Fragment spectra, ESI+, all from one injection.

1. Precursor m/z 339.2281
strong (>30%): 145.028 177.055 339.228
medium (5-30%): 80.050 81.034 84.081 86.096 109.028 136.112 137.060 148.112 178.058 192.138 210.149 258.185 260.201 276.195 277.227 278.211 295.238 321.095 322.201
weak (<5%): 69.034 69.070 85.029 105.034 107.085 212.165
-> Best ion formula, uncertain: C18H31N2O4+. It comes off at 212 s.
Peak assignments: m/z 339.228 C18H31N2O4+ (precursor) | m/z 322.201 C18H28NO4+ (NH3 lost) | m/z 295.238 C17H31N2O2+ (CO2 lost) | m/z 278.211 C17H28NO2+ (CH3NO2 lost) | m/z 277.227 C17H29N2O+ (CH2O3 lost) | m/z 276.195 C17H26NO2+ (CH5NO2 lost) | m/z 260.201 C17H26NO+ (CH5NO3 lost) | m/z 258.185 C17H24NO+ (CH7NO3 lost) | m/z 212.165 C12H22NO2+ | m/z 210.149 C12H20NO2+ | m/z 192.138 C12H18NO+ | m/z 177.055 C10H9O3+ | m/z 148.112 C10H14N+ | m/z 145.028 C9H5O2+ | m/z 137.060 C8H9O2+ | m/z 136.112 C9H14N+ | m/z 109.028 C6H5O2+ | m/z 107.085 C8H11+ | m/z 105.034 C7H5O+ | m/z 86.096 C5H12N+ | m/z 85.029 C4H5O2+ | m/z 84.081 C5H10N+ | m/z 81.034 C5H5O+ | m/z 80.050 C5H6N+ | m/z 69.070 C5H9+ | m/z 69.034 C4H5O+

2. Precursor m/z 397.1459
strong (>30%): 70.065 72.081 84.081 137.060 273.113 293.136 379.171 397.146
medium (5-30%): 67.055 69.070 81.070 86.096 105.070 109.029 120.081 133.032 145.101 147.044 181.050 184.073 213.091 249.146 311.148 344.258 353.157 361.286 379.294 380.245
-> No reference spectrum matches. Formula: undetermined. Losses from the precursor: CO2 to 353.157. Small ions: 145.101 C11H13+, 120.081 C8H10N+, 109.029 C6H5O2+, 105.070 C8H9+, 86.096 C5H12N+, 84.081 C5H10N+, 81.070 C6H9+, 72.081 C4H10N+, 70.065 C4H8N+, 69.070 C5H9+, 67.055 C5H7+. Possible markers: 84.081 (lysine or pipecolate immonium), 70.065 (proline immonium). It comes off at 213 s.

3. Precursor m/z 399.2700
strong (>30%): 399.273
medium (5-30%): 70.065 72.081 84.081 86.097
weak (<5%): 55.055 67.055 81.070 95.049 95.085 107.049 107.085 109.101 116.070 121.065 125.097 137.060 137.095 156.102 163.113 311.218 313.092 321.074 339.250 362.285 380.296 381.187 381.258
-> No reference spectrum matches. Formula: undetermined. Losses from the precursor: C2H4O2 to 339.250. Small ions: 137.060 C8H9O2+, 116.070 C5H10NO2+, 109.101 C8H13+, 107.085 C8H11+, 107.049 C7H7O+, 95.085 C7H11+, 95.049 C6H7O+, 86.097 C5H12N+, 84.081 C5H10N+, 81.070 C6H9+, 72.081 C4H10N+, 70.065 C4H8N+, 67.055 C5H7+, 55.055 C4H7+. Possible markers: 86.097 (leucine or isoleucine immonium), 84.081 (lysine or pipecolate immonium), 70.065 (proline immonium). It comes off at 213 s.

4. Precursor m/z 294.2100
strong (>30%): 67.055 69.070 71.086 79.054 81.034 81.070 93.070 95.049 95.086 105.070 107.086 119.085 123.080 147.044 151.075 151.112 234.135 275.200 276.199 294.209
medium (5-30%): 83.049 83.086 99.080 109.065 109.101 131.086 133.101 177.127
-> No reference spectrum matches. Formula: undetermined. Losses from the precursor: H2O to 276.199. Small ions: 93.070 C7H9+, 83.086 C6H11+, 83.049 C5H7O+, 81.070 C6H9+, 81.034 C5H5O+, 79.054 C6H7+, 71.086 C5H11+, 69.070 C5H9+, 67.055 C5H7+. It comes off at 214 s.

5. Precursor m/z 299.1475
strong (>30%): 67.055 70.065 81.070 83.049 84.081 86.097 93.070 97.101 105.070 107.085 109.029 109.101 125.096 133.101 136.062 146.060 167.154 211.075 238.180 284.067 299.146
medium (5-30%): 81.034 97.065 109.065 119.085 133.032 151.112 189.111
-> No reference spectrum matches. Formula: undetermined. Losses from the precursor: C6H12O6 to 119.085. Small ions: 167.154 C10H19N2+, 151.112 C10H15O+, 136.062 C5H6N5+, 133.101 C10H13+, 125.096 C8H13O+, 119.085 C9H11+, 109.101 C8H13+, 109.065 C7H9O+, 109.029 C6H5O2+, 107.085 C8H11+, 105.070 C8H9+, 97.101 C7H13+, 97.065 C6H9O+, 93.070 C7H9+, 86.097 C5H12N+, 84.081 C5H10N+, 83.049 C5H7O+, 81.070 C6H9+, 81.034 C5H5O+, 70.065 C4H8N+, 67.055 C5H7+. Possible markers: 136.062 (protonated adenine), 86.097 (leucine or isoleucine immonium), 84.081 (lysine or pipecolate immonium). It comes off at 214 s.

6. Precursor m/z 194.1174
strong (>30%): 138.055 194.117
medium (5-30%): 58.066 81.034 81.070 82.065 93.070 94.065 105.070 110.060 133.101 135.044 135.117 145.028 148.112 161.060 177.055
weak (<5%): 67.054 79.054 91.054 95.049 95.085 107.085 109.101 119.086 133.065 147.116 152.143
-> Ion C11H16NO2+, likely [M+H]+ of C11H15NO2; structure open. It comes off at 215 s.
Possible structures for C11H15NO2 [M+H]+ (probability): Isobutamben, CC(C)COC(=O)c1ccc(N)cc1, p=0.16 | not listed, p=0.84
Peak assignments: m/z 194.117 C11H16NO2+ (precursor) | m/z 148.112 C10H14N+ (CH2O2 lost) | m/z 138.055 C7H8NO2+ (C4H8 lost) | m/z 135.117 C10H15+ (CHNO2 lost) | m/z 135.044 C8H7O2+ (C3H9N lost) | m/z 133.101 C10H13+ (CH3NO2 lost) | m/z 133.065 C9H9O+ (C2H7NO lost) | m/z 119.086 C9H11+ (C2H5NO2 lost) | m/z 110.060 C6H8NO+ (C5H8O lost) | m/z 109.101 C8H13+ (C3H3NO2 lost) | m/z 107.085 C8H11+ (C3H5NO2 lost) | m/z 105.070 C8H9+ (C3H7NO2 lost) | m/z 95.085 C7H11+ (C4H5NO2 lost) | m/z 95.049 C6H7O+ (C5H9NO lost) | m/z 94.065 C6H8N+ | m/z 93.070 C7H9+ | m/z 91.054 C7H7+ | m/z 82.065 C5H8N+ | m/z 81.070 C6H9+ | m/z 81.034 C5H5O+ | m/z 79.054 C6H7+ | m/z 67.054 C5H7+ | m/z 58.066 C3H8N+

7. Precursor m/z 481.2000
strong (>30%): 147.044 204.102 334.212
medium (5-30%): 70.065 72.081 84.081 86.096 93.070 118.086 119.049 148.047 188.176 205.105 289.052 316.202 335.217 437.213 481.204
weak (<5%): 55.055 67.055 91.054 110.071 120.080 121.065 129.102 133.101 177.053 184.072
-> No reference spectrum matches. Formula: undetermined. Small ions: 118.086 C5H12NO2+, 93.070 C7H9+, 86.096 C5H12N+, 84.081 C5H10N+, 72.081 C4H10N+, 70.065 C4H8N+. Possible markers: 84.081 (lysine or pipecolate immonium), 70.065 (proline immonium). It comes off at 216 s.

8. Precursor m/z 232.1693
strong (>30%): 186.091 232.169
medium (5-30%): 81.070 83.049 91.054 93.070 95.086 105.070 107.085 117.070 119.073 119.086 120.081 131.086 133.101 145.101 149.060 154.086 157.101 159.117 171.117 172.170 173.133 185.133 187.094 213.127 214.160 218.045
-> Best ion formula, uncertain: C15H22NO+. It comes off at 216 s.
Peak assignments: m/z 232.169 C15H22NO+ (precursor) | m/z 214.160 C15H20N+ (H2O lost) | m/z 185.133 C14H17+ (CH5NO lost) | m/z 173.133 C13H17+ (C2H5NO lost) | m/z 171.117 C13H15+ (C2H7NO lost) | m/z 159.117 C12H15+ (C3H7NO lost) | m/z 157.101 C12H13+ (C3H9NO lost) | m/z 145.101 C11H13+ (C4H9NO lost) | m/z 133.101 C10H13+ (C5H9NO lost) | m/z 131.086 C10H11+ | m/z 120.081 C8H10N+ | m/z 119.086 C9H11+ | m/z 117.070 C9H9+ | m/z 107.085 C8H11+ | m/z 105.070 C8H9+ | m/z 95.086 C7H11+ | m/z 93.070 C7H9+ | m/z 91.054 C7H7+ | m/z 83.049 C5H7O+ | m/z 81.070 C6H9+

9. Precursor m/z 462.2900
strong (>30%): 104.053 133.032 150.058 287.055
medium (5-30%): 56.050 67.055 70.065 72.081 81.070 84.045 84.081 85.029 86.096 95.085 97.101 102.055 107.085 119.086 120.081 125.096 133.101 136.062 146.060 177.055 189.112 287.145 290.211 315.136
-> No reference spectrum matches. Formula: undetermined. Small ions: 136.062 C5H6N5+, 133.101 C10H13+, 125.096 C8H13O+, 120.081 C8H10N+, 119.086 C9H11+, 107.085 C8H11+, 102.055 C4H8NO2+, 97.101 C7H13+, 95.085 C7H11+, 86.096 C5H12N+, 85.029 C4H5O2+, 84.081 C5H10N+, 84.045 C4H6NO+, 81.070 C6H9+, 72.081 C4H10N+, 70.065 C4H8N+, 67.055 C5H7+, 56.050 C3H6N+. Possible markers: 136.062 (protonated adenine), 120.081 (phenylalanine immonium), 86.096 (leucine or isoleucine immonium). It comes off at 216 s.

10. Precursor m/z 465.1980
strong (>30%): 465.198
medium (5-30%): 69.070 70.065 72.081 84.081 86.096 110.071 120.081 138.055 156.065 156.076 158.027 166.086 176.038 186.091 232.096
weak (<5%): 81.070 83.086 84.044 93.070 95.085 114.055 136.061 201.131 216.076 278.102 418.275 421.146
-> Ion C24H30N2NaO6+, likely [M+Na]+ of C24H30N2O6; structure open. This ion alone may not settle the call. It comes off at 217 s.
Peak assignments: m/z 465.198 C24H30N2NaO6+ (precursor) | m/z 278.102 C14H16NO5+ | m/z 232.096 C13H14NO3+ | m/z 216.076 C11H13NaO3+• | m/z 186.091 C12H12NO+ | m/z 166.086 C9H12NO2+ | m/z 156.065 C7H10NO3+ | m/z 138.055 C7H8NO2+ | m/z 120.081 C8H10N+ | m/z 114.055 C5H8NO2+ | m/z 95.085 C7H11+ | m/z 93.070 C7H9+ | m/z 86.096 C5H12N+ | m/z 84.081 C5H10N+ | m/z 84.044 C4H6NO+ | m/z 83.086 C6H11+ | m/z 81.070 C6H9+ | m/z 72.081 C4H10N+ | m/z 70.065 C4H8N+ | m/z 69.070 C5H9+

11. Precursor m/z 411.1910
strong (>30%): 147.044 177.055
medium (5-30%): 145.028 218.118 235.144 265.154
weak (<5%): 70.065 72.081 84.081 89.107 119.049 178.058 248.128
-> Likely COc1cc(C=CC(=O)NCCCCNC(=O)C=Cc2ccc(O)cc2)ccc1O (C23H26N2O5, [M+H]+). Likely class: Cinnamic acids and derivatives. It comes off at 217 s.
Possible structures for C23H26N2O5 [M+H]+ (probability): COc1cc(C=CC(=O)NCCCCNC(=O)C=Cc2ccc(O)cc2)ccc1O, p=0.73 | Coumaroyl feruloylputrescine, COc1cc(C=CC(=O)N(CCCCN)C(=O)C=Cc2ccc(O)cc2)ccc1O, p=0.04 | not listed, p=0.23
Peak assignments: m/z 265.154 C14H21N2O3+ | m/z 235.144 C13H19N2O2+ (piece *NCCCCNC(=O)C=Cc1ccc(O)cc1) | m/z 218.118 C13H16NO2+ (piece *CCCCNC(=O)C=Cc1ccc(O)cc1) | m/z 177.055 C10H9O3+ feruloyl acylium | m/z 147.044 C9H7O2+ coumaroyl acylium | m/z 145.028 C9H5O2+ | m/z 89.107 C4H13N2+ | m/z 72.081 C4H10N+

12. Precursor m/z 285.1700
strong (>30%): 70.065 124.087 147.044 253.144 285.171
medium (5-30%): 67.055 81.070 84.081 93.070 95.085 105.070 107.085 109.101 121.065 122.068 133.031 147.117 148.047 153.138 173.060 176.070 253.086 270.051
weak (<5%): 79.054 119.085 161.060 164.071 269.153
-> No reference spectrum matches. Formula: undetermined. Losses from the precursor: CH4O to 253.144. Small ions: 153.138 C9H17N2+, 147.117 C11H15+, 124.087 C6H10N3+, 121.065 C8H9O+, 119.085 C9H11+, 109.101 C8H13+, 107.085 C8H11+, 105.070 C8H9+, 95.085 C7H11+, 93.070 C7H9+, 84.081 C5H10N+, 81.070 C6H9+, 79.054 C6H7+, 70.065 C4H8N+, 67.055 C5H7+. Possible markers: 70.065 (proline immonium). It comes off at 218 s.

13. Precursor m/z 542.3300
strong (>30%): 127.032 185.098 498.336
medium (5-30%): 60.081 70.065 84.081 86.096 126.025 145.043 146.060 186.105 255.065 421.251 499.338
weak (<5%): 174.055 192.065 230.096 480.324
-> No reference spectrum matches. Formula: undetermined. Small ions: 86.096 C5H12N+, 84.081 C5H10N+, 70.065 C4H8N+, 60.081 C3H10N+. It comes off at 219 s.

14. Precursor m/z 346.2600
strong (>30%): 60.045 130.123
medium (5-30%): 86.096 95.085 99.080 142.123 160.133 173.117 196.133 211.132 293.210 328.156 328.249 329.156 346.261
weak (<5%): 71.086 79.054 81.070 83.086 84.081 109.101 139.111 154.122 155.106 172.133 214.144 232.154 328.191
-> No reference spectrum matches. Formula: undetermined. Small ions: 173.117 C9H17O3+, 160.133 C8H18NO2+, 142.123 C8H16NO+, 130.123 C7H16NO+, 99.080 C6H11O+, 95.085 C7H11+, 86.096 C5H12N+, 60.045 C2H6NO+. It comes off at 219 s.

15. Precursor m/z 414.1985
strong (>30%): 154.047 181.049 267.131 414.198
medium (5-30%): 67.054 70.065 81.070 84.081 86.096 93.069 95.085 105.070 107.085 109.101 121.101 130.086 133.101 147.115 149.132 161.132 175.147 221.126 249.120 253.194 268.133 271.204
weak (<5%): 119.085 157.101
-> Ion C20H29N3NaO5+, likely [M+Na]+ of C20H29N3O5; structure open. It comes off at 221 s.
Peak assignments: m/z 414.198 C20H29N3NaO5+ (precursor) | m/z 267.131 C11H20N2NaO4+ | m/z 253.194 C19H25+ | m/z 249.120 C11H18N2NaO3+ | m/z 221.126 C10H18N2NaO2+ | m/z 181.049 C9H9O4+ | m/z 175.147 C13H19+ | m/z 161.132 C12H17+ | m/z 154.047 C5H9NNaO3+ | m/z 149.132 C11H17+ | m/z 133.101 C10H13+ | m/z 130.086 C6H12NO2+ | m/z 121.101 C9H13+ | m/z 109.101 C8H13+ | m/z 107.085 C8H11+ | m/z 105.070 C8H9+ | m/z 95.085 C7H11+ | m/z 93.069 C7H9+ | m/z 86.096 C5H12N+ | m/z 84.081 C5H10N+ | m/z 81.070 C6H9+ | m/z 70.065 C4H8N+ | m/z 67.054 C5H7+

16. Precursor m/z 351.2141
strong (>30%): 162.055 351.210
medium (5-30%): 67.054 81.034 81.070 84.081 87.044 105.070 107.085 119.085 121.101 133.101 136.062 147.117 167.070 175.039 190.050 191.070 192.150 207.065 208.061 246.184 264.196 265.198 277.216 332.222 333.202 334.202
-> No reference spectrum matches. Formula candidates: C16H27N6O3+, score 0.45. Small ions: 147.117 C11H15+, 136.062 C5H6N5+, 133.101 C10H13+, 121.101 C9H13+, 119.085 C9H11+, 107.085 C8H11+, 105.070 C8H9+, 87.044 C4H7O2+, 84.081 C5H10N+, 81.070 C6H9+, 81.034 C5H5O+, 67.054 C5H7+. It comes off at 223 s.

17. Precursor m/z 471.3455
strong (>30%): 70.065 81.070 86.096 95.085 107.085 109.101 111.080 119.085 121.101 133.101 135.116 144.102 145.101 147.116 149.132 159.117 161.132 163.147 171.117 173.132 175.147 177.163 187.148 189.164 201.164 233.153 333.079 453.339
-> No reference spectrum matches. Formula: undetermined. Small ions: 173.132 C13H17+, 171.117 C13H15+, 163.147 C12H19+, 161.132 C12H17+, 159.117 C12H15+, 149.132 C11H17+, 147.116 C11H15+, 145.101 C11H13+, 144.102 C7H14NO2+, 135.116 C10H15+, 133.101 C10H13+, 121.101 C9H13+, 119.085 C9H11+, 111.080 C7H11O+, 109.101 C8H13+, 107.085 C8H11+, 95.085 C7H11+, 86.096 C5H12N+, 81.070 C6H9+, 70.065 C4H8N+. Possible markers: 86.096 (leucine or isoleucine immonium), 70.065 (proline immonium). It comes off at 223 s.

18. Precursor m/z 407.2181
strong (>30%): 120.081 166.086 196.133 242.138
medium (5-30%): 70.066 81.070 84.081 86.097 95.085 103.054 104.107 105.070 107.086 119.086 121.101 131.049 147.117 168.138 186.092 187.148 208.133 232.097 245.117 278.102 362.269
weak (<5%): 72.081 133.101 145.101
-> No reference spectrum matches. Formula candidates: C21H31N2O6+, score 0.14. Small ions: 168.138 C10H18NO+, 147.117 C11H15+, 121.101 C9H13+, 120.081 C8H10N+, 107.086 C8H11+, 105.070 C8H9+, 104.107 C5H14NO+, 103.054 C8H7+, 95.085 C7H11+, 86.097 C5H12N+, 84.081 C5H10N+, 81.070 C6H9+, 70.066 C4H8N+. Possible markers: 120.081 (phenylalanine immonium). It comes off at 223 s.

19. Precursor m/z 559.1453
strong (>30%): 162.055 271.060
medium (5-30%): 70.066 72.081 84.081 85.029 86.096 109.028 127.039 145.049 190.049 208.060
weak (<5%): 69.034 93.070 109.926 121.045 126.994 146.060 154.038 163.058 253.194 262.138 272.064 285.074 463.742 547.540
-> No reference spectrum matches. Formula: undetermined. Small ions: 145.049 C6H9O4+, 127.039 C6H7O3+, 109.028 C6H5O2+, 86.096 C5H12N+, 85.029 C4H5O2+, 84.081 C5H10N+, 72.081 C4H10N+, 70.066 C4H8N+. Possible markers: 70.066 (proline immonium). It comes off at 224 s.

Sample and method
Source given for the study: C57BL/6N
Acquired on: Q Exactive
Extract: methanol-water (1:1)
Time: necropsy
Latitude and longitude as deposited: 42.06 N, 87.67 W
Method: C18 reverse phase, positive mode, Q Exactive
Material: control food
Project: ONR Primary - Stool
MassIVE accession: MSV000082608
